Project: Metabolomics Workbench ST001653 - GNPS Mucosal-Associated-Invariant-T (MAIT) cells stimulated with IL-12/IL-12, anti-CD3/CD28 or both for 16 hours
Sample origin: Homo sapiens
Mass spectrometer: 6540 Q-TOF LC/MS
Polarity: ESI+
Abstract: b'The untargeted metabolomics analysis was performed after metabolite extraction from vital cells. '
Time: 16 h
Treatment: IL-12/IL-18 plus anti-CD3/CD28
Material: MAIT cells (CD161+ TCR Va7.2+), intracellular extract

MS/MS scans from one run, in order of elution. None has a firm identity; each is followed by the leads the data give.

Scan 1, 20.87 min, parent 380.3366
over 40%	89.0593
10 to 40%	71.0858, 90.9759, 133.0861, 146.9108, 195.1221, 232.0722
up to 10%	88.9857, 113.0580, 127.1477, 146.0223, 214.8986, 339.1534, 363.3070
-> [M+NH4]+ of C20H42O5; probably 3,6,9,12-Tetraoxatetracosan-1-ol, CCCCCCCCCCCCOCCOCCOCCOCCO or a near isomer. Confidence 0.81.
Ranked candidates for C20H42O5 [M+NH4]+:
  3,6,9,12-Tetraoxatetracosan-1-ol, CCCCCCCCCCCCOCCOCCOCCOCCO: 0.81
  none of these: 0.19
Peak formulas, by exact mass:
  195.1221 C8H19O5+
  127.1477 C9H19+
  71.0858 C5H11+

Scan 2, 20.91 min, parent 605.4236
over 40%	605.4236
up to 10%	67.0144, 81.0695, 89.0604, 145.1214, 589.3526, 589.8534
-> The ion is C30H62NaO10+. Another ion of the same compound would help confirm this. Confidence 0.98.
Peak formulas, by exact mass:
  605.4236 C30H62NaO10+ (precursor)
  145.1214 C8H17O2+
  89.0604 C4H9O2+
  81.0695 C6H9+

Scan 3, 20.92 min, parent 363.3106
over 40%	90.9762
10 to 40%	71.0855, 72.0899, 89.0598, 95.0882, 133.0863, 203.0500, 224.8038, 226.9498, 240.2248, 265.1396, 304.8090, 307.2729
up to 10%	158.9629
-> Ion formula probably C20H43O5+. A better scan would help confirm this. Some main peaks are unassigned, so the spectrum may be mixed.

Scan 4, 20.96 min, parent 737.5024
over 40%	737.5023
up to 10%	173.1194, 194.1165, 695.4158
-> Ion formula probably C36H74NaO13+. A better scan would help confirm this.

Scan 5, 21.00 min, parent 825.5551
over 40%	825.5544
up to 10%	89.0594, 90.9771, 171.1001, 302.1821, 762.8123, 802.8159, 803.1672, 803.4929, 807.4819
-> Ion formula probably C40H82NaO15+. Another ion of the same compound would help confirm this.

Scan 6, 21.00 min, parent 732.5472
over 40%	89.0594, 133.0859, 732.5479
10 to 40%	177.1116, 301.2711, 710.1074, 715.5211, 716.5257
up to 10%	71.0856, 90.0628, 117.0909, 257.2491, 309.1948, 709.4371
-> [M+NH4]+ of C36H74O13; a weak lead is CCCCCCCCCCCCOCCOCCOCCOCCOCCOCCOCCOCCOCCOCCOCCOCCO or something close to it. Confidence 0.51.
Ranked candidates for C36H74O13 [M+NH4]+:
  CCCCCCCCCCCCOCCOCCOCCOCCOCCOCCOCCOCCOCCOCCOCCOCCO: 0.32
  none of these: 0.68
Peak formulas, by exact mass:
  732.5479 C36H78NO13+ (precursor)
  715.5211 C36H75O13+ (NH3 lost)
  309.1948 C17H27NO4+•
  177.1116 C8H17O4+
  133.0859 C6H13O3+
  117.0909 C6H13O2+
  89.0594 C4H9O2+
  71.0856 C5H11+

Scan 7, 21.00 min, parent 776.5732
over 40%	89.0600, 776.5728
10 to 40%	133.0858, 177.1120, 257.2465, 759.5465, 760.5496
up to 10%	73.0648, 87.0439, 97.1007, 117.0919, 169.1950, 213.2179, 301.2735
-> [M+NH4]+ of C38H78O14; a weak lead is CCCCCCCCCCCCOCCOCCOCCOCCOCCOCCOCCOCCOCCOCCOCCOCCOCCO or something close to it. Confidence 0.51.
Ranked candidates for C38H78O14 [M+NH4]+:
  CCCCCCCCCCCCOCCOCCOCCOCCOCCOCCOCCOCCOCCOCCOCCOCCOCCO: 0.29
  none of these: 0.71
Peak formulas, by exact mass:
  776.5728 C38H82NO14+ (precursor)
  759.5465 C38H79O14+ (NH3 lost)
  301.2735 C18H37O3+
  257.2465 C16H33O2+
  177.1120 C8H17O4+
  169.1950 C12H25+
  133.0858 C6H13O3+
  117.0919 C6H13O2+
  97.1007 C7H13+
  89.0600 C4H9O2+
  87.0439 C4H7O2+
  73.0648 C4H9O+

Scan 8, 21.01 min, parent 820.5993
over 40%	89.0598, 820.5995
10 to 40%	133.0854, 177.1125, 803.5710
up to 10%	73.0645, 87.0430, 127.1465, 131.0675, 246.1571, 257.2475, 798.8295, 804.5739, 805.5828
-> [M+NH4]+ of C40H82O15; a weak lead is CCCCCCCCCCCCOCCOCCOCCOCCOCCOCCOCCOCCOCCOCCOCCOCCOCCOCCO or something close to it. Confidence 0.50.
Ranked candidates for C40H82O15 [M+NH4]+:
  CCCCCCCCCCCCOCCOCCOCCOCCOCCOCCOCCOCCOCCOCCOCCOCCOCCOCCO: 0.12
  none of these: 0.88
Peak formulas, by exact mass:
  820.5995 C40H86NO15+ (precursor)
  803.5710 C40H83O15+ (NH3 lost)
  257.2475 C16H33O2+
  177.1125 C8H17O4+
  133.0854 C6H13O3+
  89.0598 C4H9O2+
  73.0645 C4H9O+

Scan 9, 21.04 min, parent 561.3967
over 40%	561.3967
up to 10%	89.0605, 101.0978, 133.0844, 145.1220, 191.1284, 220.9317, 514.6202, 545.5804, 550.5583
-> [M+Na]+ of C28H58O9; a weak lead is Octaethylene glycol monododecyl ether, CCCCCCCCCCCCOCCOCCOCCOCCOCCOCCOCCOCCO or something close to it.

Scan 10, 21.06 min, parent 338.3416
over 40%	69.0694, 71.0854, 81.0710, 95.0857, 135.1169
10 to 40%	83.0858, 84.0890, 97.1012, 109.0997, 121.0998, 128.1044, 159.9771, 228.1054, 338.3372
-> Tentatively the lipid FA 22:1 amide (C22H43NO, [M+H]+).

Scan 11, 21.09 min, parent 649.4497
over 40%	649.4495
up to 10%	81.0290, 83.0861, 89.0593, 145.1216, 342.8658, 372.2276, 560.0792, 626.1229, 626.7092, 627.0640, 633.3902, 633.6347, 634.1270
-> Ion formula probably C32H66NaO11+. Another ion of the same compound would help confirm this.

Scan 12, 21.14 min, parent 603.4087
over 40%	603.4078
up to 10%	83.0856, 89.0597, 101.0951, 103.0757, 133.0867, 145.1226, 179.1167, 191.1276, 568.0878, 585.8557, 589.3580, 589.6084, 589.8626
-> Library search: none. Ranked ion formulas (unconfirmed): C32H59O10+ (45% of fragment height). Fragments with one fitting formula: 145.1226 C8H17O2+, 133.0867 C6H13O3+, 103.0757 C5H11O2+, 89.0597 C4H9O2+, 83.0856 C6H11+. Possible markers: 133.0867 (polyethylene glycol unit), 89.0597 (polyethylene glycol unit).

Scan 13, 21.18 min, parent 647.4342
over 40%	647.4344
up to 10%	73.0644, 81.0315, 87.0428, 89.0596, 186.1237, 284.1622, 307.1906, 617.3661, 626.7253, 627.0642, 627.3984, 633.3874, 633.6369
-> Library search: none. No confident formula. Fragments with one fitting formula: 89.0596 C4H9O2+. Possible markers: 89.0596 (polyethylene glycol unit).

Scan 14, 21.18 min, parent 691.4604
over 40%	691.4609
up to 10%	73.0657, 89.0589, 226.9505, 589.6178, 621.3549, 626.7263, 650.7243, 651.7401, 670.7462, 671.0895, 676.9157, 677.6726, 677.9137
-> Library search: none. No confident formula. Fragments with one fitting formula: 89.0589 C4H9O2+, 73.0657 C4H9O+. Possible markers: 89.0589 (polyethylene glycol unit).

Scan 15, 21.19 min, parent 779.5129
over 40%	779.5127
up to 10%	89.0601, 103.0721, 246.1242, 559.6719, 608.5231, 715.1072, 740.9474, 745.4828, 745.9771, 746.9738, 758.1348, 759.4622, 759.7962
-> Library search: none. No confident formula. Fragments with one fitting formula: 89.0601 C4H9O2+. Possible markers: 89.0601 (polyethylene glycol unit).
